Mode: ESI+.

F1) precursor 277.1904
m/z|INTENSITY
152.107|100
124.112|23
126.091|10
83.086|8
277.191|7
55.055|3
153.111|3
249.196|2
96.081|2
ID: Tentative composition C16H25N2O2+. Observed at 4.6 min.
Peak formulas, by exact mass: m/z 83.086 C6H11+ (loss of C10H14N2O2) | m/z 124.112 C8H14N+ (loss of C8H11NO2) | m/z 126.091 C7H12NO+ (loss of C9H13NO) | m/z 152.107 C9H14NO+ (loss of C7H11NO) | m/z 277.191 C16H25N2O2+ (precursor)

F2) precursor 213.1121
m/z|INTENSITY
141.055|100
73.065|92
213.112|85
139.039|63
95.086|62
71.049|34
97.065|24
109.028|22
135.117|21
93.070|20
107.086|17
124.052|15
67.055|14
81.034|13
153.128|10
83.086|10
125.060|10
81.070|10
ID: Ion C11H17O4+, likely [M+H]+ of C11H16O4; structure open. Observed at 4.6 min.
Peak formulas, by exact mass: m/z 67.055 C5H7+ (loss of C6H10O4) | m/z 71.049 C4H7O+ (loss of C7H10O3) | m/z 73.065 C4H9O+ (loss of C7H8O3) | m/z 81.034 C5H5O+ (loss of C6H12O3) | m/z 81.070 C6H9+ (loss of C5H8O4) | m/z 83.086 C6H11+ (loss of C5H6O4) | m/z 93.070 C7H9+ (loss of C4H8O4) | m/z 95.086 C7H11+ (loss of C4H6O4) | m/z 97.065 C6H9O+ (loss of C5H8O3) | m/z 107.086 C8H11+ (loss of C3H6O4) | m/z 109.028 C6H5O2+ (loss of C5H12O2) | m/z 124.052 C7H8O2+• | m/z 125.060 C7H9O2+ (loss of C4H8O2) | m/z 135.117 C10H15+ (loss of CH2O4) | m/z 139.039 C7H7O3+ (loss of C4H10O) | m/z 141.055 C7H9O3+ (loss of C4H8O) | m/z 213.112 C11H17O4+ (precursor)

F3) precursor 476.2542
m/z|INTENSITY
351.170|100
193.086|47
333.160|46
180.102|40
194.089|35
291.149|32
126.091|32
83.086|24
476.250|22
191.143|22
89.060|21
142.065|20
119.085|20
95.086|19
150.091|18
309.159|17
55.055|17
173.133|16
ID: Low-mass fragments fit 173.133 C13H17+, 142.065 C10H8N+, 126.091 C7H12NO+, 119.085 C9H11+, 95.086 C7H11+, 89.060 C4H9O2+, 83.086 C6H11+, 55.055 C4H7+. No confident formula. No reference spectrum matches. Observed at 4.6 min.

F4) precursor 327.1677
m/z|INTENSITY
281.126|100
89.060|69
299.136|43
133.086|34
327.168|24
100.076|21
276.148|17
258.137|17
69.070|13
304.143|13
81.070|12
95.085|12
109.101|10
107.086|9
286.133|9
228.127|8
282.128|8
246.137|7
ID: Neutral losses: C2H4 to 299.136, C2H6O to 281.126. Low-mass fragments fit 133.086 C6H13O3+, 109.101 C8H13+, 107.086 C8H11+, 95.085 C7H11+, 89.060 C4H9O2+, 81.070 C6H9+, 69.070 C5H9+. No confident formula. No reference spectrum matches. Observed at 4.6 min.

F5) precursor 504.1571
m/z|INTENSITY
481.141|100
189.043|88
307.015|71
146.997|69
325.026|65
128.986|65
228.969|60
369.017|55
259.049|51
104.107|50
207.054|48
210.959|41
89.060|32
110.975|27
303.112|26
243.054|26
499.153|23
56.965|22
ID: Likely calcium adduct ion: CaC18H32N4O8S+. Observed at 4.7 min.

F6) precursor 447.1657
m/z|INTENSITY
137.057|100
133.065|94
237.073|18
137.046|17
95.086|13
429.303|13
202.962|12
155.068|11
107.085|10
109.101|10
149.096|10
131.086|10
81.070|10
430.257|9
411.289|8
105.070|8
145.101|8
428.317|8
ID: Ion C18H32NaO9S+, likely [M+Na]+ of C18H32O9S; structure open. Another ion of the same compound would help confirm this. Observed at 4.7 min.
Peak formulas, by exact mass: m/z 81.070 C6H9+ | m/z 95.086 C7H11+ | m/z 105.070 C8H9+ | m/z 107.085 C8H11+ | m/z 109.101 C8H13+ | m/z 131.086 C10H11+ | m/z 133.065 C9H9O+ | m/z 137.057 C6H10NaO2+ | m/z 145.101 C11H13+ | m/z 149.096 C10H13O+ | m/z 155.068 C6H12NaO3+ | m/z 202.962 C4H4NaO6S+

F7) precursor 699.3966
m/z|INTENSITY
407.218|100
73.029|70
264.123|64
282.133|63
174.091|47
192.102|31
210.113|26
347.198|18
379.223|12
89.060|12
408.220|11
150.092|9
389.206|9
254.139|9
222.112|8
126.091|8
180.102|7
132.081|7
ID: Low-mass fragments fit 150.092 C9H12NO+, 132.081 C9H10N+, 89.060 C4H9O2+, 73.029 C3H5O2+. No confident formula. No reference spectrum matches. Observed at 4.7 min.

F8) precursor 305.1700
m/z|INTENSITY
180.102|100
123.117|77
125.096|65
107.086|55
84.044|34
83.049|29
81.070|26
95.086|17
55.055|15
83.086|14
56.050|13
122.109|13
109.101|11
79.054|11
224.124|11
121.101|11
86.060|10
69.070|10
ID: Formula candidates: C13H25N2O6+, score 0.52. If right, neutral C13H24N2O6, [M+H]+. Assuming C13H25N2O6+: main product ions: 180.102 C10H14NO2+, 125.096 C8H13O+, 123.117 C9H15+, 121.101 C9H13+, 109.101 C8H13+, 107.086 C8H11+, 95.086 C7H11+, 86.060 C4H8NO+, 84.044 C4H6NO+, 83.086 C6H11+, 83.049 C5H7O+, 81.070 C6H9+, 79.054 C6H7+, 69.070 C5H9+, 56.050 C3H6N+, 55.055 C4H7+. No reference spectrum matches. Observed at 4.7 min.

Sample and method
Source: Homo sapiens
Instrument: Q Exactive
Study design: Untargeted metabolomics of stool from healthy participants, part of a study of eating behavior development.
Clinical group: healthy
Method: C18 RP-UHPLC, Q Exactive, positive mode
Material: stool
Extract: ethanol-water (9:1)
Project: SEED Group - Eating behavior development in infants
Keywords: Metabolomics
